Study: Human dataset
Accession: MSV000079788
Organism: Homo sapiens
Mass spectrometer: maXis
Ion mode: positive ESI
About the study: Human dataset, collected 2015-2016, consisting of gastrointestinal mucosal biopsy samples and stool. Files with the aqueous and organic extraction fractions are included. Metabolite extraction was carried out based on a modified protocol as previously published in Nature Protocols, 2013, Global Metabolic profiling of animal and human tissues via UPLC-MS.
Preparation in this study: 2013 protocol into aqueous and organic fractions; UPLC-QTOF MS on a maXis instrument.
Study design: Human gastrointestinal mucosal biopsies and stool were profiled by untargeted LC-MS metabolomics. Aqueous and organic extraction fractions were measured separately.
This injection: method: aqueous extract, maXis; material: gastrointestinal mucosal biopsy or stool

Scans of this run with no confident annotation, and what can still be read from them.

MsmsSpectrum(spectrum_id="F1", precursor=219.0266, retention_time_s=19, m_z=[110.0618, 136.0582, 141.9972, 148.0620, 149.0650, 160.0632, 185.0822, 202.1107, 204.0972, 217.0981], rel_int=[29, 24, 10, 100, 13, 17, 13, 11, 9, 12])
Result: Unknown.

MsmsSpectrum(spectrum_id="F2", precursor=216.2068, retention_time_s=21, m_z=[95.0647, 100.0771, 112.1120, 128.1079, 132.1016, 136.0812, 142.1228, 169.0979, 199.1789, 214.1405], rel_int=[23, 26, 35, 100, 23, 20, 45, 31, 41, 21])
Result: Tentative composition C11H26N3O+. Much of the strong signal is not assigned to this ion.

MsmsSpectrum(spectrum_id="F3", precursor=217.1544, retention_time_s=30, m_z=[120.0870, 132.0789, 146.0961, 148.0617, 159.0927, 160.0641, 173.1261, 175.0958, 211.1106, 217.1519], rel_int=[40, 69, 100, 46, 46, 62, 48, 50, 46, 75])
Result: No annotation.

MsmsSpectrum(spectrum_id="F4", precursor=329.1346, retention_time_s=32, m_z=[120.0820, 166.0860, 178.0849, 196.0970, 224.0900, 247.1079, 265.1176, 293.1144, 311.1234, 327.1866], rel_int=[38, 44, 76, 100, 71, 54, 39, 51, 51, 41], label=["", "C9H12NO2+ (C5H9NO5 lost)", "", "C10H14NO3+ (C4H7NO4 lost)", "", "C13H15N2O3+ (CH6O4 lost)", "C13H17N2O4+ (CH2O2 + H2O lost)", "C14H17N2O5+ (2 H2O lost)", "C14H19N2O6+ (H2O lost)", ""])
Result: C14H21N2O7+; most likely C14H20N2O7 as [M+H]+. No structure assigned. A better scan would help confirm this. Confidence 0.72.

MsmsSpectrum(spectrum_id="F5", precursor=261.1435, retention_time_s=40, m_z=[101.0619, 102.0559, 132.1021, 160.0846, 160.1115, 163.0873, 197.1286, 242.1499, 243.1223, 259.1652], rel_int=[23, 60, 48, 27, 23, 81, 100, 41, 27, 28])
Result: Tentative composition C11H21N2O5+.

MsmsSpectrum(spectrum_id="F6", precursor=311.1600, retention_time_s=56, m_z=[111.0545, 120.0815, 193.0965, 195.0653, 195.1149, 207.1138, 211.1065, 265.1545, 309.1501, 311.1603], rel_int=[59, 21, 20, 28, 29, 22, 91, 22, 22, 100], label=["C5H7N2O+", "C8H10N+ (C7H13NO5 lost)", "C10H13N2O2+ (C5H10O3 lost)", "C10H11O4+ (C5H12N2O lost)", "", "C11H15N2O2+ (C4H8O3 lost)", "C10H15N2O3+ (C5H8O2 lost)", "C14H21N2O3+ (CH2O2 lost)", "", "C15H23N2O5+ (precursor)"])
Result: C15H23N2O5+; most likely C15H22N2O5 as [M+H]+. No structure assigned. A better scan would help confirm this. Confidence 0.72.

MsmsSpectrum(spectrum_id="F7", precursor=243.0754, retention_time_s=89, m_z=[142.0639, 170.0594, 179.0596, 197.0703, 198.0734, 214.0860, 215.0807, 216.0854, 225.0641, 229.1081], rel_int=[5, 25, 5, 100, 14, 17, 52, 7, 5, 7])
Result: Formula candidates: C13H11N2O3+, score 0.96. The first would be C13H10N2O3 as [M+H]+. If C13H11N2O3+: peaks explained: 215.0807 C12H11N2O2+, 197.0703 C12H9N2O+, 179.0596 C12H7N2+, 170.0594 C11H8NO+. Losses from the precursor: CO to 215.0807, CH2O2 to 197.0703.

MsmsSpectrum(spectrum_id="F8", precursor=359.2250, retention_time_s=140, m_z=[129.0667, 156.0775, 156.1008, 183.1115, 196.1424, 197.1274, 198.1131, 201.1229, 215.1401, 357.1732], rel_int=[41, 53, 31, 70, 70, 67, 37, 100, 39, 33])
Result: Not annotated.

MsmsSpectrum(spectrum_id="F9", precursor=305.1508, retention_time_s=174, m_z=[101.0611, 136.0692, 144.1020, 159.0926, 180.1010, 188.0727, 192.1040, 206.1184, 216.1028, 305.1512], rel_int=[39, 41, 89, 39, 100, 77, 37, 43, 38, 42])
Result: Unassigned.

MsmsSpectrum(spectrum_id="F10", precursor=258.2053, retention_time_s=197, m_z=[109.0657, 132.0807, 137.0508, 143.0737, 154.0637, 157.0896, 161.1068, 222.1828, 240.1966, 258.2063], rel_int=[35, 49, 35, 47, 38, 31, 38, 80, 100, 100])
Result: Tentative composition C14H28NO3+. Much of the strong signal is not assigned to this ion.

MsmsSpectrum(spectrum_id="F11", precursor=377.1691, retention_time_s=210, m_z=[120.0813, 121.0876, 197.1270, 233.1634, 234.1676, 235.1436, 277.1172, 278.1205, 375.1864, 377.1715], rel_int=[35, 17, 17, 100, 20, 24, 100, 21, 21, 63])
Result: By mass alone: 120.0813 C8H10N+.

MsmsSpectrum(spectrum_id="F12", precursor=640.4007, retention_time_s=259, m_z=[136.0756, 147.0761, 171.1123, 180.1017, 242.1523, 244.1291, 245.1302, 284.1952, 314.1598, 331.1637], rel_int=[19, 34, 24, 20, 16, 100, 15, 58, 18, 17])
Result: By mass alone: 147.0761 C5H11N2O3+.

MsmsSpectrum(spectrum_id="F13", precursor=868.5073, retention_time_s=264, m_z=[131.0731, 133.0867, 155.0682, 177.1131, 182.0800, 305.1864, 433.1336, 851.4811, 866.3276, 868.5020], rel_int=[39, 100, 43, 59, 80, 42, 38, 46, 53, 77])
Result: Losses from the precursor: NH3 to 851.4811. By mass alone: 133.0867 C6H13O3+.

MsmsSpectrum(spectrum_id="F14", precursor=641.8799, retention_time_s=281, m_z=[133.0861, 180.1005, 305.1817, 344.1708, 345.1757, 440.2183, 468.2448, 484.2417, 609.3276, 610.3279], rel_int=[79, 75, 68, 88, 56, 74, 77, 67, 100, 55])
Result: No confident match or formula.

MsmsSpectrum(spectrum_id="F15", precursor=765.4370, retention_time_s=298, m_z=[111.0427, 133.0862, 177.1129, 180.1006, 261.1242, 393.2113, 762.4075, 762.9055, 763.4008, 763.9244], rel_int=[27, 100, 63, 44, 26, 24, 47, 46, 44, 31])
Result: By mass alone: 133.0862 C6H13O3+.

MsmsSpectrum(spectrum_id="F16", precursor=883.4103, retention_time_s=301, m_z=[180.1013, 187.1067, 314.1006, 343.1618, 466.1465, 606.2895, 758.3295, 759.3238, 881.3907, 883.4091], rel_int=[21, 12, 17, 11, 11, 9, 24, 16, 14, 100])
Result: Not annotated.

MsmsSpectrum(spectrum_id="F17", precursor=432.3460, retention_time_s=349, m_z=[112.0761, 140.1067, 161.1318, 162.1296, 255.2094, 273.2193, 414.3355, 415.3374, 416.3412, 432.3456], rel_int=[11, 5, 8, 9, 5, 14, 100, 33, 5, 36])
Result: Losses from the precursor: H2O to 414.3355. By mass alone: 161.1318 C12H17+, 112.0761 C6H10NO+.

MsmsSpectrum(spectrum_id="F18", precursor=436.2211, retention_time_s=356, m_z=[144.0444, 145.0470, 150.0915, 168.1052, 180.1019, 276.1254, 293.1835, 345.1837, 415.3368, 433.3481], rel_int=[100, 14, 4, 11, 7, 5, 4, 4, 7, 5], label=["C9H6NO+", "", "C9H12NO+", "", "C10H14NO2+", "", "", "C24H25O2+ (CH5N3O2 lost)", "", ""])
Result: Tentative composition C25H30N3O4+. Confidence 0.59.

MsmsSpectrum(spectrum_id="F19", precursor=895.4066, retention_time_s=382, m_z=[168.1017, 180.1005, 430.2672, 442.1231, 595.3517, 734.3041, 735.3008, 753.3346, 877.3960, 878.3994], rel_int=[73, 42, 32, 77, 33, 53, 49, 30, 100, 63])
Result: Losses from the precursor: H2O to 877.3960.

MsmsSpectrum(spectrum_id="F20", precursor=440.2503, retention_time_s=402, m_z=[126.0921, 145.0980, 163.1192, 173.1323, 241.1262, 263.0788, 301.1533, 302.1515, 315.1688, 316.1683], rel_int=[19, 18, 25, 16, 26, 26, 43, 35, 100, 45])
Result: By mass alone: 173.1323 C13H17+, 126.0921 C7H12NO+.

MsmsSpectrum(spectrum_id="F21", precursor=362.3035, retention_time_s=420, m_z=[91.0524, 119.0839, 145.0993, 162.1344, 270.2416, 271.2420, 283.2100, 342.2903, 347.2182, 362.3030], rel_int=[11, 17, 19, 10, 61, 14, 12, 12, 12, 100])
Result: Tentative composition C23H40NO2+.

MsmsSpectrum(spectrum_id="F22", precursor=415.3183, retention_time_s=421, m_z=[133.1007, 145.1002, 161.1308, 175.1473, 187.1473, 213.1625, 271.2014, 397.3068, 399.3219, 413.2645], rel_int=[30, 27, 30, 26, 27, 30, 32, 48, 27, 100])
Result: Composition C27H43O3+; not identified further.

MsmsSpectrum(spectrum_id="F23", precursor=834.2849, retention_time_s=429, m_z=[126.0581, 180.1006, 240.0876, 249.1609, 276.1066, 293.1808, 413.2630, 426.1685, 443.2380, 586.3243], rel_int=[54, 89, 51, 53, 63, 66, 100, 55, 52, 58], label=["", "", "C11H14NO5+", "", "C11H18NO7+", "", "", "C27H24NO4+", "", ""])
Result: Tentative composition C32H52NO24+. Confidence 0.61.

MsmsSpectrum(spectrum_id="F24", precursor=785.5901, retention_time_s=440, m_z=[135.1157, 147.1149, 161.1331, 339.2652, 340.2716, 357.2772, 358.2805, 359.2813, 373.2708, 375.2897], rel_int=[6, 5, 5, 13, 5, 100, 27, 6, 9, 10], label=["", "", "C12H17+", "", "", "C24H37O2+", "", "", "", "C24H39O3+"])
Result: Composition C48H81O8+; not identified further. A better scan would help confirm this. Confidence 0.98.
Candidates for C24H40O4 [2M+H]+, with the chance of each: Deoxycholic acid, CC(CCC(=O)O)C1CCC2C3CCC4CC(O)CCC4(C)C3CC(O)C12C 30%; ChenoDeoxyCholic acid, CC(CCC(=O)O)C1CCC2C3C(O)CC4CC(O)CCC4(C)C3CCC12C 12%; Hyodeoxycholic acid, CC(CCC(=O)O)C1CCC2C3CC(O)C4CC(O)CCC4(C)C3CCC12C 5%; CC(CCC(=O)O)C1CCC2C3CCC4CC(O)CCC4(C)C3C(O)CC12C 4%; 1beta,3alpha-Dihydroxy-5beta-cholan-24-oic Acid, CC(CCC(=O)O)C1CCC2C3CCC4CC(O)CC(O)C4(C)C3CCC12C 3%; something else 46%

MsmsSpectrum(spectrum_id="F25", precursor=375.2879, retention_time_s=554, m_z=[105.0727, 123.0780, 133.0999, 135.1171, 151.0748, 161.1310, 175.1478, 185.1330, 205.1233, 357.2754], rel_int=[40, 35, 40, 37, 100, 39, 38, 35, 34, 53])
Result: Composition C24H39O3+; not identified further.

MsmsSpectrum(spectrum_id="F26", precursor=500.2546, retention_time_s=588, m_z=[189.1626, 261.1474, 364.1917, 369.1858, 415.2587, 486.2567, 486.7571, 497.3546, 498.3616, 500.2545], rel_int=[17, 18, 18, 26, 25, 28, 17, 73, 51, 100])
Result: Unassigned.

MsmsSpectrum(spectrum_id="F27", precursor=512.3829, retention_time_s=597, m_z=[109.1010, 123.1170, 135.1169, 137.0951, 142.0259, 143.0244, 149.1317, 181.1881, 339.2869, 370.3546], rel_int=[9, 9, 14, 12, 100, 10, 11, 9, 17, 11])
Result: By mass alone: 149.1317 C11H17+, 135.1169 C10H15+, 123.1170 C9H15+, 109.1010 C8H13+.

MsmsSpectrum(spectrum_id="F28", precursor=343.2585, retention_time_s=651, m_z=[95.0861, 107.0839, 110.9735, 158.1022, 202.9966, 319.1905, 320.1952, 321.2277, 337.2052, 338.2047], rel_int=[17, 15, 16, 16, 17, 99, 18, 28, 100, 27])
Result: By mass alone: 95.0861 C7H11+.

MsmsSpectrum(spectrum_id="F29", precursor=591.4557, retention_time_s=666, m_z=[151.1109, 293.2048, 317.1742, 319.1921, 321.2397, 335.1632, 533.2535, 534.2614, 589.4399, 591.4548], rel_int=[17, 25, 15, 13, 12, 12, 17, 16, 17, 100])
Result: Unknown.

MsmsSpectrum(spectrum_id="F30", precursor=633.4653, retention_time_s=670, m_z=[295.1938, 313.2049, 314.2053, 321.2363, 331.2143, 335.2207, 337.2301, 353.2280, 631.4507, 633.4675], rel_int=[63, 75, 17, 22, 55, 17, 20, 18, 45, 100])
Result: Tentative composition C36H66NaO7+. The call may need more than this one scan.

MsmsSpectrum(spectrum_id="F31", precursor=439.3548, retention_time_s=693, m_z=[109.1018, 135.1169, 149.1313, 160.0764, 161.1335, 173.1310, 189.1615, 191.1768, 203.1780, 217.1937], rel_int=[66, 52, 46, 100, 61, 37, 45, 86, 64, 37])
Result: Composition C30H47O2+; not identified further.

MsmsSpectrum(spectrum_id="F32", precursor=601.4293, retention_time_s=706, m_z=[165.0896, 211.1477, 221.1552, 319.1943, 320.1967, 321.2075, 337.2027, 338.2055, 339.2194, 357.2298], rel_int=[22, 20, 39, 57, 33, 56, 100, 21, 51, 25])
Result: No confident match or formula.

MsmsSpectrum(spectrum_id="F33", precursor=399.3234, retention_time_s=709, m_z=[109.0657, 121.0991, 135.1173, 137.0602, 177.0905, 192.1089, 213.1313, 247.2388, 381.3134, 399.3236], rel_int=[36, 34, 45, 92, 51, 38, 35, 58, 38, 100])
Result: Composition C27H43O2+; not identified further. Much of the strong signal is not assigned to this ion.

MsmsSpectrum(spectrum_id="F34", precursor=459.3440, retention_time_s=710, m_z=[121.1037, 135.1159, 137.0987, 149.0970, 165.0907, 166.0928, 177.0905, 205.1209, 337.2040, 443.3504], rel_int=[6, 9, 11, 11, 100, 15, 7, 9, 8, 5], label=["", "C10H15+", "", "C10H13O+", "C10H13O2+", "", "C11H13O2+", "", "", ""])
Result: C29H47O4+; most likely C29H46O4 as [M+H]+. No structure assigned. Likely class: Prenol lipids. Confidence 0.72.
